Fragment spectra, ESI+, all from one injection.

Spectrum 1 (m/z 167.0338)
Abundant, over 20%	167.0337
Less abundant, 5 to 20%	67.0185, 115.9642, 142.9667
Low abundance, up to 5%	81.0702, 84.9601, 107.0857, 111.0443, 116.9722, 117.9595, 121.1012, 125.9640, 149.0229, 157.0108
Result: Reads as inorganic or metal-containing ion. Eluted at 3.5 min.

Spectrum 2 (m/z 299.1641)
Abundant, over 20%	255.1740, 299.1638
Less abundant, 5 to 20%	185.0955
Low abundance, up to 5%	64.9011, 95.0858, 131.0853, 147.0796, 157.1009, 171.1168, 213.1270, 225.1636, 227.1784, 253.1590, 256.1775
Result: Small ions: 171.1168 C13H15+, 157.1009 C12H13+, 131.0853 C10H11+, 95.0858 C7H11+. Eluted at 3.5 min.

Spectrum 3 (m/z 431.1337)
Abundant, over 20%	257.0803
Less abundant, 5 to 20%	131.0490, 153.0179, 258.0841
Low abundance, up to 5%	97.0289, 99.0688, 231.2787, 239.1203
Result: Not annotated. Eluted at 4.0 min.

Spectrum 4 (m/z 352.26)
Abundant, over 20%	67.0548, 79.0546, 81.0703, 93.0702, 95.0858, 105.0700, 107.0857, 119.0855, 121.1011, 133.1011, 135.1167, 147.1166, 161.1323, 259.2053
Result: Small ions: 161.1323 C12H17+, 147.1166 C11H15+, 119.0855 C9H11+, 107.0857 C8H11+, 105.0700 C8H9+, 95.0858 C7H11+, 93.0702 C7H9+, 81.0703 C6H9+, 79.0546 C6H7+, 67.0548 C5H7+. Eluted at 4.4 min.

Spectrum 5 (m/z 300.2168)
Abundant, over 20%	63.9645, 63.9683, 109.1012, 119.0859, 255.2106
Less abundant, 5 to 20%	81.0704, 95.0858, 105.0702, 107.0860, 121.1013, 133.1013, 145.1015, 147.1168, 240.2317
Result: Small ions: 109.1012 C8H13+, 107.0860 C8H11+, 95.0858 C7H11+, 81.0704 C6H9+. Eluted at 4.5 min.

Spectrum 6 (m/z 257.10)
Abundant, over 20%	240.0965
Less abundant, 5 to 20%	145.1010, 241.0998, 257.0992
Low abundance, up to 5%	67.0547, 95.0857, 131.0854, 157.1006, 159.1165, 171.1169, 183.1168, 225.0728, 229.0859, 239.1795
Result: Small ions: 145.1010 C11H13+. Eluted at 4.8 min.

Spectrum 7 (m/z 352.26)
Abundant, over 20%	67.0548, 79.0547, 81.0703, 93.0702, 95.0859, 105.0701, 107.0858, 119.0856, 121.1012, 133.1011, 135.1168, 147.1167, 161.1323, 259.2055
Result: Small ions: 161.1323 C12H17+, 147.1167 C11H15+, 119.0856 C9H11+, 107.0858 C8H11+, 105.0701 C8H9+, 95.0859 C7H11+, 93.0702 C7H9+, 81.0703 C6H9+, 79.0547 C6H7+, 67.0548 C5H7+. Eluted at 4.9 min.

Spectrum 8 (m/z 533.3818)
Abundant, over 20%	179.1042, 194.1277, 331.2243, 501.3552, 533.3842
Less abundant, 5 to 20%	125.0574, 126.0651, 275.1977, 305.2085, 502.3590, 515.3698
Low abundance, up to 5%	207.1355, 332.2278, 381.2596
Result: No confident match or formula. Eluted at 5.3 min.

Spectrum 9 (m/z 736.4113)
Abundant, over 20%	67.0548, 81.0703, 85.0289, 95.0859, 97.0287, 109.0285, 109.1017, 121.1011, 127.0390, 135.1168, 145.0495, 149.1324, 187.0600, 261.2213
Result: Small ions: 149.1324 C11H17+, 127.0390 C6H7O3+, 109.1017 C8H13+, 109.0285 C6H5O2+, 97.0287 C5H5O2+, 95.0859 C7H11+, 85.0289 C4H5O2+, 81.0703 C6H9+, 67.0548 C5H7+. Eluted at 5.5 min.

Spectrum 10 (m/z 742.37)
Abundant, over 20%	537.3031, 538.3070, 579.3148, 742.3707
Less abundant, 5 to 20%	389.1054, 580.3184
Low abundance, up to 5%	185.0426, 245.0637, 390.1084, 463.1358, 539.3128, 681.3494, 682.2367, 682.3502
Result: Ion C35H58NaO15+, likely [M+Na]+ of C35H58O15; structure open. The selected precursor is its M+1 isotope peak. Eluted at 5.5 min.

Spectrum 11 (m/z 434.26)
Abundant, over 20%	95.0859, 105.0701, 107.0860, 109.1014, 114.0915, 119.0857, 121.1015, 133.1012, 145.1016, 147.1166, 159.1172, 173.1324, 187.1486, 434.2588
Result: Tentative composition C23H38NaO6+. The selected precursor is its M+1 isotope peak. Eluted at 5.5 min.

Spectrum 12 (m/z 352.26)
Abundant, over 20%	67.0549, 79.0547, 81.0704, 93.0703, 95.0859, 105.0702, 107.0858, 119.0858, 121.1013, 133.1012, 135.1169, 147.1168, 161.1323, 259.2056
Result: Small ions: 161.1323 C12H17+, 147.1168 C11H15+, 119.0858 C9H11+, 107.0858 C8H11+, 105.0702 C8H9+, 95.0859 C7H11+, 93.0703 C7H9+, 81.0704 C6H9+, 79.0547 C6H7+, 67.0549 C5H7+. Eluted at 5.9 min.

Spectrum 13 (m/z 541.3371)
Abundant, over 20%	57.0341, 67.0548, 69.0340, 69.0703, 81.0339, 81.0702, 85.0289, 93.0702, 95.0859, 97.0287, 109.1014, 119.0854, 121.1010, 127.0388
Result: Small ions: 119.0854 C9H11+, 109.1014 C8H13+, 97.0287 C5H5O2+, 95.0859 C7H11+, 93.0702 C7H9+, 85.0289 C4H5O2+, 81.0702 C6H9+, 81.0339 C5H5O+, 69.0703 C5H9+, 69.0340 C4H5O+, 67.0548 C5H7+, 57.0341 C3H5O+. Eluted at 5.9 min.

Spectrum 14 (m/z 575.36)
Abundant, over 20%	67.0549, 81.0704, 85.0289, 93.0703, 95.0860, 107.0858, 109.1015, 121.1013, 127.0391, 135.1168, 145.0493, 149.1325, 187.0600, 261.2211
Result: Small ions: 149.1325 C11H17+, 127.0391 C6H7O3+, 109.1015 C8H13+, 107.0858 C8H11+, 95.0860 C7H11+, 93.0703 C7H9+, 85.0289 C4H5O2+, 81.0704 C6H9+, 67.0549 C5H7+. Eluted at 6.2 min.

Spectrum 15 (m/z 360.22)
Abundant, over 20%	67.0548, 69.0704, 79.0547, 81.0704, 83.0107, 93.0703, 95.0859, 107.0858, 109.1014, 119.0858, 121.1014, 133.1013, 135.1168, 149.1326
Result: Small ions: 149.1326 C11H17+, 119.0858 C9H11+, 109.1014 C8H13+, 107.0858 C8H11+, 95.0859 C7H11+, 93.0703 C7H9+, 81.0704 C6H9+, 79.0547 C6H7+, 69.0704 C5H9+, 67.0548 C5H7+. Eluted at 6.2 min.

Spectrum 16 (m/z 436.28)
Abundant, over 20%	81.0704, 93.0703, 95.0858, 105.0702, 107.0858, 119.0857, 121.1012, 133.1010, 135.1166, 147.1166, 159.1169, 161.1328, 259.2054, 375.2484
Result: Small ions: 161.1328 C12H17+, 159.1169 C12H15+, 147.1166 C11H15+, 119.0857 C9H11+, 107.0858 C8H11+, 105.0702 C8H9+, 95.0858 C7H11+, 93.0703 C7H9+, 81.0704 C6H9+. Eluted at 6.2 min.

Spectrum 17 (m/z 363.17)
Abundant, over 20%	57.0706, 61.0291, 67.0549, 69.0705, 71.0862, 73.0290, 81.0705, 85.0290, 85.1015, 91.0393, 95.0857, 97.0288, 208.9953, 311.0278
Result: Small ions: 97.0288 C5H5O2+, 95.0857 C7H11+, 91.0393 C3H7O3+, 85.1015 C6H13+, 85.0290 C4H5O2+, 81.0705 C6H9+, 73.0290 C3H5O2+, 71.0862 C5H11+, 69.0705 C5H9+, 67.0549 C5H7+, 61.0291 C2H5O2+, 57.0706 C4H9+. Eluted at 6.4 min.

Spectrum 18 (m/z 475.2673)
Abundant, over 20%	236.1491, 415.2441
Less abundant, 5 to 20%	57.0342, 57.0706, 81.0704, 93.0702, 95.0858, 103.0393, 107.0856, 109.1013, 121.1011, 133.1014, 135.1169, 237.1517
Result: Small ions: 109.1013 C8H13+, 107.0856 C8H11+, 103.0393 C4H7O3+, 95.0858 C7H11+, 93.0702 C7H9+, 81.0704 C6H9+, 57.0706 C4H9+, 57.0342 C3H5O+. Eluted at 6.4 min.

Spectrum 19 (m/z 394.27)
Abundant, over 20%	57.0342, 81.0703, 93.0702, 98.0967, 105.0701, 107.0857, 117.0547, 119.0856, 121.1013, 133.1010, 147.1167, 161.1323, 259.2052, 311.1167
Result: Small ions: 161.1323 C12H17+, 147.1167 C11H15+, 119.0856 C9H11+, 117.0547 C5H9O3+, 107.0857 C8H11+, 105.0701 C8H9+, 98.0967 C6H12N+, 93.0702 C7H9+, 81.0703 C6H9+, 57.0342 C3H5O+. Eluted at 6.4 min.

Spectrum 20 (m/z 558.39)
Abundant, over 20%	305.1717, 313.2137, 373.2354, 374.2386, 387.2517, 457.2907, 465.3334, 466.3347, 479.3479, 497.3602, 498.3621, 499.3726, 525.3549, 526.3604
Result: Not annotated. Eluted at 6.5 min.

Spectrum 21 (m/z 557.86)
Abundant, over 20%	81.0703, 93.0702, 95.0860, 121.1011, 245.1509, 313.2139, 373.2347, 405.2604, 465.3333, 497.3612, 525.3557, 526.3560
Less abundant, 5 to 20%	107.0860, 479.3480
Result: Small ions: 107.0860 C8H11+, 95.0860 C7H11+, 93.0702 C7H9+, 81.0703 C6H9+. Eluted at 6.6 min.

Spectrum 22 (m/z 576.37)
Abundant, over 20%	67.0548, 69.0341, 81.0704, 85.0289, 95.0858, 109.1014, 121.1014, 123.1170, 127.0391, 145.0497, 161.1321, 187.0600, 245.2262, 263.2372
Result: Small ions: 161.1321 C12H17+, 127.0391 C6H7O3+, 123.1170 C9H15+, 109.1014 C8H13+, 95.0858 C7H11+, 85.0289 C4H5O2+, 81.0704 C6H9+, 69.0341 C4H5O+, 67.0548 C5H7+. Eluted at 6.6 min.

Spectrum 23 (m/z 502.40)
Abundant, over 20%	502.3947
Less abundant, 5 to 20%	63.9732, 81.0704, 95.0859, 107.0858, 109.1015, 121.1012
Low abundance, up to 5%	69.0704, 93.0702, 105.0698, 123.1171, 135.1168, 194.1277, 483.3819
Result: Small ions: 123.1171 C9H15+, 109.1015 C8H13+, 107.0858 C8H11+, 105.0698 C8H9+, 95.0859 C7H11+, 93.0702 C7H9+, 81.0704 C6H9+, 69.0704 C5H9+. Eluted at 6.7 min.

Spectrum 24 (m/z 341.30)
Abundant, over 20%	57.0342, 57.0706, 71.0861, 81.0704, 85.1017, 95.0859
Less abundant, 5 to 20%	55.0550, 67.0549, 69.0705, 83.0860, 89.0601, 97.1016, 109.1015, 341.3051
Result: Small ions: 109.1015 C8H13+, 97.1016 C7H13+, 95.0859 C7H11+, 89.0601 C4H9O2+, 85.1017 C6H13+, 83.0860 C6H11+, 81.0704 C6H9+, 71.0861 C5H11+, 69.0705 C5H9+, 67.0549 C5H7+, 57.0706 C4H9+, 57.0342 C3H5O+, 55.0550 C4H7+. Eluted at 6.7 min.

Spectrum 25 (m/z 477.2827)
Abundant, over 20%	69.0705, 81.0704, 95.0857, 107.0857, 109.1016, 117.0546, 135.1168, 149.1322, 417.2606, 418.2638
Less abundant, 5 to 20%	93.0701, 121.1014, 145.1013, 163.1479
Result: Small ions: 163.1479 C12H19+, 149.1322 C11H17+, 145.1013 C11H13+, 117.0546 C5H9O3+, 109.1016 C8H13+, 107.0857 C8H11+, 95.0857 C7H11+, 93.0701 C7H9+, 81.0704 C6H9+, 69.0705 C5H9+. Eluted at 6.8 min.

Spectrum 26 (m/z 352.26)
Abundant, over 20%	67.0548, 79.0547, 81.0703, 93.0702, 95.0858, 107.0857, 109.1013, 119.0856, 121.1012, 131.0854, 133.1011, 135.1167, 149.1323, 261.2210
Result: Small ions: 149.1323 C11H17+, 131.0854 C10H11+, 119.0856 C9H11+, 109.1013 C8H13+, 107.0857 C8H11+, 95.0858 C7H11+, 93.0702 C7H9+, 81.0703 C6H9+, 79.0547 C6H7+, 67.0548 C5H7+. Eluted at 6.8 min.

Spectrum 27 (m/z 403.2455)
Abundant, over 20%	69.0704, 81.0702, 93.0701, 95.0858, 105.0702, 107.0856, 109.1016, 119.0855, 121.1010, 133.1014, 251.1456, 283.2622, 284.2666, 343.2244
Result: Small ions: 119.0855 C9H11+, 109.1016 C8H13+, 107.0856 C8H11+, 105.0702 C8H9+, 95.0858 C7H11+, 93.0701 C7H9+, 81.0702 C6H9+, 69.0704 C5H9+. Eluted at 6.8 min.

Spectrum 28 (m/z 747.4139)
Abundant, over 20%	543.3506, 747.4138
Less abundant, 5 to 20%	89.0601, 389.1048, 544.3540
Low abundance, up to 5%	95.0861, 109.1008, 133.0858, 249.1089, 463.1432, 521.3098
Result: Small ions: 89.0601 C4H9O2+. Eluted at 7.0 min.

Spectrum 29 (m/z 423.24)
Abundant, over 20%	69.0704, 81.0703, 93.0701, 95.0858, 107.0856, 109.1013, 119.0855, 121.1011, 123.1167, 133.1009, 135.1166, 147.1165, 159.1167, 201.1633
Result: Small ions: 159.1167 C12H15+, 147.1165 C11H15+, 123.1167 C9H15+, 119.0855 C9H11+, 109.1013 C8H13+, 107.0856 C8H11+, 95.0858 C7H11+, 93.0701 C7H9+, 81.0703 C6H9+, 69.0704 C5H9+. Eluted at 7.1 min.

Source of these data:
Organism: Euphorbiaceae
Acquired on: Q-Exactive Plus
Preparation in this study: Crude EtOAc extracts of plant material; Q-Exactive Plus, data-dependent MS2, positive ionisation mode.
Setting: New Caledonia
Method: Q-Exactive Plus, ddMS2, positive mode
Material: plant crude extract
Extract: ethyl acetate
Data set: New Caledonian Euphorbiaceae part1
